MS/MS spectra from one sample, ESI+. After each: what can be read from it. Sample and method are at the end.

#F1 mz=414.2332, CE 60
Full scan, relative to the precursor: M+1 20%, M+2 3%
57.034,2499 C3H5O+
59.049,404 C3H7O+
61.029,493 C2H5O2+
69.034,7861 C4H5O+
73.028,418 C3H5O2+
75.044,708 C3H7O2+
81.034,453 C5H5O+
85.028,10000 C4H5O2+
87.044,4546 C4H7O2+
97.029,5498 C5H5O2+
109.029,413 C6H5O2+
115.039,5161 C5H7O3+
127.039,1285 C6H7O3+
133.050,4524 C5H9O4+
145.050,1986 C6H9O4+
150.076,479 C5H12NO4+
Result: Tentatively hexyl 6-O-pentopyranosylhexopyranoside, CCCCCCOC1OC(COC2OCC(O)C(O)C2O)C(O)C(O)C1O or a related isomer (C17H32O10, [M+NH4]+). Likely class: Fatty Acyls. (p = 0.61). Retention time: 6.1 min.
Possible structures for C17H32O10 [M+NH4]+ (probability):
  hexyl 6-O-pentopyranosylhexopyranoside, CCCCCCOC1OC(COC2OCC(O)C(O)C2O)C(O)C(O)C1O 61%
  1-Hexanol arabinosylglucoside, CCCCCCOC1OC(COC2OC(CO)C(O)C2O)C(O)C(O)C1O 3%
  something else 36%

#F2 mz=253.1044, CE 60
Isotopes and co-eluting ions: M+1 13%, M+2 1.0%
67.054,1438 C5H7+ loss of C6H11NaO5
69.034,630 C4H5O+ loss of C7H13NaO4
79.054,928 C6H7+ loss of C5H11NaO5
81.070,1106 C6H9+ loss of C5H9NaO5
83.085,495 C6H11+ loss of C5H7NaO5
85.029,1273 C4H5O2+ loss of C7H13NaO3
91.054,891 C7H7+ loss of C4H11NaO5
93.070,667 C7H9+ loss of C4H9NaO5
95.049,657 C6H7O+ loss of C5H11NaO4
95.086,667 C7H11+ loss of C4H7NaO5
97.065,633 C6H9O+ loss of C5H9NaO4
105.070,652 C8H9+ loss of C3H9NaO5
107.086,522 C8H11+ loss of C3H7NaO5
109.102,556 C8H13+ loss of C3H5NaO5
111.081,657 C7H11O+ loss of C4H7NaO4
113.061,438 C6H9O2+ loss of C5H9NaO3
120.061,373
121.063,5063 C6H10NaO+ loss of C5H8O4
123.042,10000 C5H8NaO2+ loss of C6H10O3
123.081,1197 C8H11O+ loss of C3H7NaO4
123.117,422 C9H15+ loss of C2H3NaO5
125.060,458 C7H9O2+ loss of C4H9NaO3
132.163,427
135.082,390
137.057,3533 C6H10NaO2+ loss of C5H8O3
137.097,440 C9H13O+ loss of C2H5NaO4
147.046,441
149.096,655 C10H13O+ loss of CH5NaO4
163.074,684
164.082,1016
165.089,659 C8H14NaO2+ loss of C3H4O3
179.068,2013 C8H12NaO3+ loss of C3H6O2
193.122,1505
195.100,408 C9H16NaO3+ loss of C2H2O2
208.984,1107
253.105,1512 C11H18NaO5+ precursor
Result: C11H18NaO5+; most likely C11H18O5 as [M+Na]+. No structure assigned. (p = 0.73). Retention time: 6.1 min.

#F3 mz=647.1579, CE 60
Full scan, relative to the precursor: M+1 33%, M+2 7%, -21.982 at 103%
185.043,334
331.100,10000 C12H20NaO9+
338.039,782
339.048,748 C16H12NaO7+
501.101,446 C22H22NaO12+ loss of C6H10O4
647.159,7549 C28H32NaO16+ precursor
Result: Likely isorhamnetin-3-O-rutinoside, COc1cc(-c2oc3cc(O)cc(O)c3c(=O)c2OC2OC(COC3OC(C)C(O)C(O)C3O)C(O)C(O)C2O)ccc1O or a close isomer (C28H32O16, [M+Na]+). Likely class: Flavonoids. (p = 0.87). Retention time: 6.1 min.

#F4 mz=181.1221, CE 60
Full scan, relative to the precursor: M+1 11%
56.965,909
67.054,317
84.960,5073
97.008,421
102.970,862
121.101,304
123.081,10000 C8H11O+ loss of C3H6O
Result: Ion formula probably C11H17O2+. (p = 0.82). Retention time: 6.1 min.
Possible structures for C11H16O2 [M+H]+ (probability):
  3-methyl-2-(3-oxobutyl)cyclohex-2-en-1-one, CC(=O)CCC1=C(C)CCCC1=O 15%
  3-methyl-2-(4-oxopentyl)cyclopent-2-en-1-one, CC(=O)CCCC1=C(C)CCC1=O 3%
  something else 82%

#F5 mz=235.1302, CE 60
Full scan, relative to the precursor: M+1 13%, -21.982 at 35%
56.965,111
57.034,101 C3H5O+ loss of C9H15NaO2
57.070,129 C4H9+ loss of C8H11NaO3
67.054,78 C5H7+ loss of C7H13NaO3
69.033,260 C4H5O+ loss of C8H15NaO2
69.070,72 C5H9+ loss of C7H11NaO3
79.054,87 C6H7+ loss of C6H13NaO3
81.070,81 C6H9+ loss of C6H11NaO3
84.960,175
85.028,166 C4H5O2+ loss of C8H15NaO
87.044,102 C4H7O2+ loss of C8H13NaO
91.054,130 C7H7+ loss of C5H13NaO3
93.070,123 C7H9+ loss of C5H11NaO3
95.049,87 C6H7O+ loss of C6H13NaO2
95.086,110 C7H11+ loss of C5H9NaO3
97.028,131 C5H5O2+ loss of C7H15NaO
101.060,101 C5H9O2+ loss of C7H11NaO
115.040,75 C5H7O3+ loss of C7H13Na
115.854,80
128.086,67
133.065,90 C9H9O+ loss of C3H11NaO2
139.927,75
177.164,81
203.053,356
233.267,88
235.131,10000 C12H20NaO3+ precursor
Result: Ion formula C12H20NaO3+; adduct and structure open. (p = 0.91). Retention time: 6.1 min.

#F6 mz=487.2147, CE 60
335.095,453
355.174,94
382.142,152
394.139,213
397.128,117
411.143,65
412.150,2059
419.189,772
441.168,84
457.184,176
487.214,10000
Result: C21H36NaO11+; most likely C21H36O11 as [M+Na]+. No structure assigned. The spectrum may be mixed. Retention time: 6.1 min.

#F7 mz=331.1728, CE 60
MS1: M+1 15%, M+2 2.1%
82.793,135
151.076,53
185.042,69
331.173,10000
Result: Ion formula C14H28NaO7+; adduct and structure open. This scan alone may not settle the call. Retention time: 6.1 min.

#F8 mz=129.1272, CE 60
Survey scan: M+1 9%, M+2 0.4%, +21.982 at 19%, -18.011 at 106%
55.018,480
55.054,2510 C4H7+ loss of C4H10O
57.034,456 C3H5O+ loss of C5H12
64.927,2034
69.034,1151
69.070,10000 C5H9+ loss of C3H8O
83.049,873
83.086,448 C6H11+ loss of C2H6O
84.044,357
85.028,658
114.964,482
Result: C8H17O+; most likely C8H16O as [M+H]+. No structure assigned. (p = 0.89). Retention time: 6.1 min.

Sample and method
Species: Cormus domestica
Instrument: Thermo Q Exactive Orbitrap
Run details: extract: ethanol:water 4:1; material: fruit; method: positive mode, data-dependent top5 MS2; time: T1 (harvest ripening stage 1); chromatography: Reversed phase; ACQUITY UPLC BEH C18 (100 x 2.1mm,1.7um)
Study: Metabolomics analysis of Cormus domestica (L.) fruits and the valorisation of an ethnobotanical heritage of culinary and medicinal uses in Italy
